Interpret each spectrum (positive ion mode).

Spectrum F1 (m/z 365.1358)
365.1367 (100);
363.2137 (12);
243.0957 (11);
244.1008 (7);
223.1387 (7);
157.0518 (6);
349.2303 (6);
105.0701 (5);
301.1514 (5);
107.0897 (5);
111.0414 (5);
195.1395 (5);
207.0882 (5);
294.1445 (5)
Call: Tentative composition C20H22NaO5+. Retention 5.0 min.

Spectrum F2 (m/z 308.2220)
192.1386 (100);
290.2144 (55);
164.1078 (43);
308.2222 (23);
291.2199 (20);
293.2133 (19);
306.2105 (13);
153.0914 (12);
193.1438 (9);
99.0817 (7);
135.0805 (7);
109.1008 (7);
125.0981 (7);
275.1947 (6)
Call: Composition C18H30NO3+; not identified further. This scan alone may not settle the call. Retention 5.0 min.

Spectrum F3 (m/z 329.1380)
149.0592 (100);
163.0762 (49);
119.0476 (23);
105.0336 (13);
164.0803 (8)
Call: C19H21O5+; most likely C19H20O5 as [M+H]+. No structure assigned. This scan alone may not settle the call. Retention 5.1 min.
Annotated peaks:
m/z 105.0336 C7H5O+
m/z 149.0592 C9H9O2+ (loss of C10H12O3)

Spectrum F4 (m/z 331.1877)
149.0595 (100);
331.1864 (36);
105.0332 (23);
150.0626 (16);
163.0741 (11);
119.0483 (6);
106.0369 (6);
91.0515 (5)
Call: Tentative composition C18H28NaO4+. This scan alone may not settle the call. Retention 5.1 min.
Annotated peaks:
m/z 105.0332 C7H5O+
m/z 119.0483 C8H7O+
m/z 149.0595 C9H9O2+ (loss of C9H19NaO2)
m/z 163.0741 C10H11O2+ (loss of C8H17NaO2)
m/z 331.1864 C18H28NaO4+ precursor

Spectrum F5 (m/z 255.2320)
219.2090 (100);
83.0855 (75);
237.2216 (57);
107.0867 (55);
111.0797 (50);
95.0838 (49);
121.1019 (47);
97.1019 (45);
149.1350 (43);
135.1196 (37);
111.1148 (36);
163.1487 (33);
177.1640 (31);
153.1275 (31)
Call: C16H31O2+; most likely C16H30O2 as [M+H]+. No structure assigned. Likely class: Lactones. Retention 5.1 min.
Candidates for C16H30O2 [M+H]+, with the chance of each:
5-hexadecanolide, CCCCCCCCCCCC1CCCC(=O)O1 9%
5-(2-octylcyclopropyl)pentanoic acid, CCCCCCCCC1CC1CCCCC(=O)O 5%
8-(2-hexylcyclopropyl)octanoic acid, CCCCCCC1CC1CCCCCCC(=O)O 4%
other 82%
Annotated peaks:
m/z 83.0855 C6H11+ (loss of C10H20O2)
m/z 97.1019 C7H13+ (loss of C9H18O2)
m/z 111.0797 C7H11O+ (loss of C9H20O)
m/z 121.1019 C9H13+ (loss of C7H18O2)
m/z 153.1275 C10H17O+ (loss of C6H14O)
m/z 177.1640 C13H21+ (loss of C3H10O2)
m/z 237.2216 C16H29O+ (loss of H2O)

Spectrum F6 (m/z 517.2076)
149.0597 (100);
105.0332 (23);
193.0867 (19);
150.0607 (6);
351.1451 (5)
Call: Tentative composition C27H33O10+. Another ion of the same compound would help confirm this. Retention 5.1 min.
Annotated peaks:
m/z 105.0332 C7H5O+
m/z 149.0597 C9H9O2+

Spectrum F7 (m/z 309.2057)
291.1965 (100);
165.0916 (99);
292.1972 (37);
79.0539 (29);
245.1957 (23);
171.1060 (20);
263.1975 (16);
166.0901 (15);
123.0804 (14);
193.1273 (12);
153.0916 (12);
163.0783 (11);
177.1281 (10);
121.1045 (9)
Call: Tentative composition C18H29O4+. This scan alone may not settle the call. Retention 5.2 min.

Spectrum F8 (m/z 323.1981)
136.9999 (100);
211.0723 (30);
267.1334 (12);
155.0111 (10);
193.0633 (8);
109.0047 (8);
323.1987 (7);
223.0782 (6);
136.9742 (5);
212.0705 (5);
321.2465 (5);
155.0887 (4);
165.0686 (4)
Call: Candidate ion formulas, none certain: C15H32O5P+ 0.24. Retention 5.2 min.

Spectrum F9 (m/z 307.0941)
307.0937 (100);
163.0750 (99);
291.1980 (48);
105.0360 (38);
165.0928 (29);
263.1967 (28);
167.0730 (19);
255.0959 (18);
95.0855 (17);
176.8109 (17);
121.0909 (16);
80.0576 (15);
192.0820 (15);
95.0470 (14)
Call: Tentative composition C17H16NaO4+. Much of the strong signal is not assigned to this ion. Retention 5.2 min.

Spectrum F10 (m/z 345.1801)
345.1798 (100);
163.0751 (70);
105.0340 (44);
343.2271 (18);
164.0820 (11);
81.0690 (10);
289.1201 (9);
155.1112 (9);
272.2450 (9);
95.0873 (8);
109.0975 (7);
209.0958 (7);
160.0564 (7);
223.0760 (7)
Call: C19H25N2O4+; most likely C19H24N2O4 as [M+H]+. No structure assigned. This scan alone may not settle the call. Retention 5.2 min.
Annotated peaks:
m/z 81.0690 C6H9+
m/z 105.0340 C7H5O+
m/z 163.0751 C10H11O2+ (loss of C9H14N2O2)
m/z 164.0820 C10H12O2+•
m/z 209.0958 C15H13O+ (loss of C4H12N2O3)
m/z 345.1798 C19H25N2O4+ precursor

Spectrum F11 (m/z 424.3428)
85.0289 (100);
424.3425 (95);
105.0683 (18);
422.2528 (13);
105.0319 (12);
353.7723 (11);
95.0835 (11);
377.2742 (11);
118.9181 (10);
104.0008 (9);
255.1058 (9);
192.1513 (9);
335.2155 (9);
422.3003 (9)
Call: Tentative composition C25H46NO4+. Likely class: Fatty Acyls. Retention 5.2 min.
Annotated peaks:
m/z 85.0289 C4H5O2+
m/z 424.3425 C25H46NO4+ precursor

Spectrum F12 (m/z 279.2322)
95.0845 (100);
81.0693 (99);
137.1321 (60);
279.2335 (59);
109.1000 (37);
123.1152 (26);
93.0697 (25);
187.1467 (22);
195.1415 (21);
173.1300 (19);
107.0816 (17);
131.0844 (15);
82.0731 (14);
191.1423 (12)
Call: Small ions: 137.1321 C10H17+, 93.0697 C7H9+, 81.0693 C6H9+. Retention 5.2 min.

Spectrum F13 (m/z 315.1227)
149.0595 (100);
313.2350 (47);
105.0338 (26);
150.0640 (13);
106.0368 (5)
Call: [M+H]+ of C18H18O5, probably Diethylene glycol dibenzoate, O=C(OCCOCCOC(=O)c1ccccc1)c1ccccc1. Retention 5.3 min.
Candidates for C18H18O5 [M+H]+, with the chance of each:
Diethylene glycol dibenzoate, O=C(OCCOCCOC(=O)c1ccccc1)c1ccccc1 84%
other 16%
Annotated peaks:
m/z 105.0338 C7H5O+ benzoyl
m/z 149.0595 C9H9O2+ (loss of C9H10O3)

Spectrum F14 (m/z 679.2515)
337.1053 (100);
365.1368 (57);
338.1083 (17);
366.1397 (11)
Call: Candidate ion formulas, none certain: C38H40NaO10+ 0.37; C33H44O13P+ 0.36. Retention 5.3 min.

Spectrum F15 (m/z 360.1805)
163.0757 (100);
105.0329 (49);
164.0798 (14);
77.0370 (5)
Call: [M+NH4]+ of C20H22O5; probably Di(propylene glycol) dibenzoate, CC(COCC(C)OC(=O)c1ccccc1)OC(=O)c1ccccc1 or a near isomer. Likely class: Benzene and substituted derivatives. Retention 5.3 min.
Candidates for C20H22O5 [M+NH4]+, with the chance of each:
Di(propylene glycol) dibenzoate, CC(COCC(C)OC(=O)c1ccccc1)OC(=O)c1ccccc1 31%
2-(2-benzoyloxypropoxy)propyl benzoate, CC(COC(=O)c1ccccc1)OCC(C)OC(=O)c1ccccc1 14%
2-(1-benzoyloxypropan-2-yloxy)propyl benzoate, CC(COC(=O)c1ccccc1)OC(C)COC(=O)c1ccccc1 6%
3-(3-benzoyloxypropoxy)propyl benzoate, O=C(OCCCOCCCOC(=O)c1ccccc1)c1ccccc1 4%
other 45%
Annotated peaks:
m/z 105.0329 C7H5O+
m/z 163.0757 C10H11O2+ (loss of C10H15NO3)

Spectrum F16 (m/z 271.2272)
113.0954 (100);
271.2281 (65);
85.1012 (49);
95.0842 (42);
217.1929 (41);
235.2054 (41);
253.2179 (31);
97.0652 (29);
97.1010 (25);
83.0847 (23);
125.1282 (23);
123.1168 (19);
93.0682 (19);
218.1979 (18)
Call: Neutral losses: 2 H2O to 235.2054. Small ions: 123.1168 C9H15+, 113.0954 C7H13O+, 97.1010 C7H13+, 85.1012 C6H13+. Retention 5.4 min.

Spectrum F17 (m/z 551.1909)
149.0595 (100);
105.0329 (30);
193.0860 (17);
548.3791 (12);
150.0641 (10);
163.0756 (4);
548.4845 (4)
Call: C30H31O10+; most likely C30H30O10 as [M+H]+. No structure assigned. Likely class: Benzene and substituted derivatives. This scan alone may not settle the call. Retention 5.4 min.
Candidates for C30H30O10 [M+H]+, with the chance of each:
O=C(OCCOCCOC(=O)c1ccccc1C(=O)OCCOCCOC(=O)c1ccccc1)c1ccccc1 (in silico) 19%
other 81%
Annotated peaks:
m/z 105.0329 C7H5O+
m/z 149.0595 C9H9O2+
m/z 163.0756 C10H11O2+
m/z 193.0860 C11H13O3+

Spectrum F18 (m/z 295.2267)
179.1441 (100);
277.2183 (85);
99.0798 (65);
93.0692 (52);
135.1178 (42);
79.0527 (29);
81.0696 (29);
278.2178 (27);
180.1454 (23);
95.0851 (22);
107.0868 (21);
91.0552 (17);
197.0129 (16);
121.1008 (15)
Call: Composition C18H31O3+; not identified further. This scan alone may not settle the call. Retention 5.4 min.

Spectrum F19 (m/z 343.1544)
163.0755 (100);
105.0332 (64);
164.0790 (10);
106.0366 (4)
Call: Tentatively Di(propylene glycol) dibenzoate, CC(COCC(C)OC(=O)c1ccccc1)OC(=O)c1ccccc1 (C20H22O5, [M+H]+). Retention 5.5 min.
Candidates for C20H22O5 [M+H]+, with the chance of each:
Di(propylene glycol) dibenzoate, CC(COCC(C)OC(=O)c1ccccc1)OC(=O)c1ccccc1 51%
2-(2-benzoyloxypropoxy)propyl benzoate, CC(COC(=O)c1ccccc1)OCC(C)OC(=O)c1ccccc1 9%
3-(3-benzoyloxypropoxy)propyl benzoate, O=C(OCCCOCCCOC(=O)c1ccccc1)c1ccccc1 8%
2-(1-benzoyloxypropan-2-yloxy)propyl benzoate, CC(COC(=O)c1ccccc1)OC(C)COC(=O)c1ccccc1 8%
other 24%
Annotated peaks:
m/z 105.0332 C7H5O+
m/z 163.0755 C10H11O2+ (loss of C10H12O3)

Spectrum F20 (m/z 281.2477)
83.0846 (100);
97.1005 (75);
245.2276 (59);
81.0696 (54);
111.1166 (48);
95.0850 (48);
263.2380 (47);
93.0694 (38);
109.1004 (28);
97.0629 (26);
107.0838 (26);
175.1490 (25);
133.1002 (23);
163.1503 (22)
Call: C18H33O2+; most likely C18H32O2 as [M+H]+. No structure assigned. Likely class: Fatty Acyls. Retention 5.5 min.
Annotated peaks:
m/z 81.0696 C6H9+
m/z 83.0846 C6H11+ (loss of C12H22O2)
m/z 93.0694 C7H9+ (loss of C11H24O2)
m/z 95.0850 C7H11+ (loss of C11H22O2)
m/z 97.1005 C7H13+ (loss of C11H20O2)
m/z 109.1004 C8H13+ (loss of C10H20O2)
m/z 111.1166 C8H15+ (loss of C10H18O2)
m/z 133.1002 C10H13+ (loss of C8H20O2)

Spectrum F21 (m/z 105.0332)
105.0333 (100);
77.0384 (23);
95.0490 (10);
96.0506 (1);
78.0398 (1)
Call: Composition C7H5O+; not identified further. This scan alone may not settle the call. Retention 5.5 min.
Candidates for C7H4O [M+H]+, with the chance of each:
bicyclo[3.1.0]hexa-1,3,5-triene-2-carbaldehyde, O=Cc1ccc2cc1-2 7%
bicyclo[2.2.1]hepta-1(6),3,5-trien-2-one, O=C1C=C2C=C=C1C2 4%
hept-1-en-3,5-diyn-1-one, CC#CC#CC=C=O 3%
other 86%
Annotated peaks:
m/z 77.0384 C6H5+ (loss of CO)
m/z 105.0333 C7H5O+ precursor

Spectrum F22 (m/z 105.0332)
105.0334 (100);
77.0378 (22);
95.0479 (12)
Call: Composition C7H5O+; not identified further. This scan alone may not settle the call. Retention 5.5 min.
Candidates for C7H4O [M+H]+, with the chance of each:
bicyclo[3.1.0]hexa-1,3,5-triene-2-carbaldehyde, O=Cc1ccc2cc1-2 7%
bicyclo[2.2.1]hepta-1(6),3,5-trien-2-one, O=C1C=C2C=C=C1C2 4%
hept-1-en-3,5-diyn-1-one, CC#CC#CC=C=O 3%
other 86%
Annotated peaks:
m/z 77.0378 C6H5+ (loss of CO)
m/z 105.0334 C7H5O+ precursor

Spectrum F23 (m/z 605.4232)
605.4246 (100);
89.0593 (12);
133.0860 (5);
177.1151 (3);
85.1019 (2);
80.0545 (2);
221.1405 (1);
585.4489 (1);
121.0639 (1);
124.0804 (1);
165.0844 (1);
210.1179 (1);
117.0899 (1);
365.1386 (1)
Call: Tentatively Polidocanol, CCCCCCCCCCCCOCCOCCOCCOCCOCCOCCOCCOCCOCCO or a related isomer (C30H62O10, [M+Na]+). Retention 5.8 min.
Candidates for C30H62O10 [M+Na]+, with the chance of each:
Polidocanol, CCCCCCCCCCCCOCCOCCOCCOCCOCCOCCOCCOCCOCCO 56%
other 44%
Annotated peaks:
m/z 85.1019 C6H13+
m/z 89.0593 C4H9O2+
m/z 117.0899 C6H13O2+
m/z 121.0639 C8H9O+
m/z 133.0860 C6H13O3+
m/z 605.4246 C30H62NaO10+ precursor

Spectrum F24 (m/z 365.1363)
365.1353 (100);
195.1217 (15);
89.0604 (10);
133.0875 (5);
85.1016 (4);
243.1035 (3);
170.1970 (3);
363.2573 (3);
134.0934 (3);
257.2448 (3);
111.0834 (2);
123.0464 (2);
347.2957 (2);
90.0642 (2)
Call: Composition C20H22NaO5+; not identified further. Another ion of the same compound would help confirm this. Retention 5.8 min.

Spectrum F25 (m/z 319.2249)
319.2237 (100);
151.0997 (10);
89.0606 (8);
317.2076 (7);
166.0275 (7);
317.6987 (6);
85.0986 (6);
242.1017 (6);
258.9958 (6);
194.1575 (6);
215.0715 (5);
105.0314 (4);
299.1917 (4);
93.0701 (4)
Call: Composition C18H32NaO3+; not identified further. Another ion of the same compound would help confirm this. Retention 5.8 min.

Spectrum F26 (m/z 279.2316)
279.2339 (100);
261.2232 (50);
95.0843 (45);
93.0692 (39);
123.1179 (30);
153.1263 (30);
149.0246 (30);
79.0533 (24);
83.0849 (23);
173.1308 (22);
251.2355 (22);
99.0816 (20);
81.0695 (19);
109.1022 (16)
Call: Neutral losses: CO to 251.2355. Small ions: 93.0692 C7H9+, 83.0849 C6H11+, 81.0695 C6H9+. Retention 5.8 min.

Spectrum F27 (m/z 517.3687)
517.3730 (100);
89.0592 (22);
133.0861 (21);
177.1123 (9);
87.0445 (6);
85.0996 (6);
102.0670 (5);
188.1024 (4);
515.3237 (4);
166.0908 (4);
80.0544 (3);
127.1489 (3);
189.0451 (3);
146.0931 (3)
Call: Small ions: 133.0861 C6H13O3+, 89.0592 C4H9O2+. Retention 5.8 min.

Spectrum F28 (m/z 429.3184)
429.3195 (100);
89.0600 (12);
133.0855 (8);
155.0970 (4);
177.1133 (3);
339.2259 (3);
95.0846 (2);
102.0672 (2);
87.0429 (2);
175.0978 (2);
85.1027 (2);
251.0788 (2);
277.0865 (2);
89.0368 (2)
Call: Tentative composition C22H46NaO6+. Another ion of the same compound would help confirm this. Retention 5.9 min.
Annotated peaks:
m/z 87.0429 C4H7O2+
m/z 95.0846 C7H11+
m/z 429.3195 C22H46NaO6+ precursor

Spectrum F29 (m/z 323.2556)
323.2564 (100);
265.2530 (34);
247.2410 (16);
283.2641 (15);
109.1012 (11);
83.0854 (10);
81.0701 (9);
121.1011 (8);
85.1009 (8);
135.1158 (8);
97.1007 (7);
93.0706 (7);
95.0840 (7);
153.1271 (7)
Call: Tentative composition C18H36NaO3+. Retention 5.9 min.
Annotated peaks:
m/z 81.0701 C6H9+
m/z 83.0854 C6H11+
m/z 85.1009 C6H13+
m/z 93.0706 C7H9+
m/z 97.1007 C7H13+
m/z 109.1012 C8H13+
m/z 121.1011 C9H13+
m/z 135.1158 C10H15+ (loss of C8H21NaO3)
m/z 153.1271 C10H17O+ (loss of C8H19NaO2)
m/z 247.2410 C18H31+ (loss of H5NaO3)
m/z 265.2530 C18H33O+ (loss of H3NaO2)
m/z 323.2564 C18H36NaO3+ precursor

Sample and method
Source: Homo sapiens
Mass spectrometer: maXis
Extract: 90% EtOH
Clinical group: vaginal birth
Treatment: antibiotic use within <1 month
Material: stool
Project: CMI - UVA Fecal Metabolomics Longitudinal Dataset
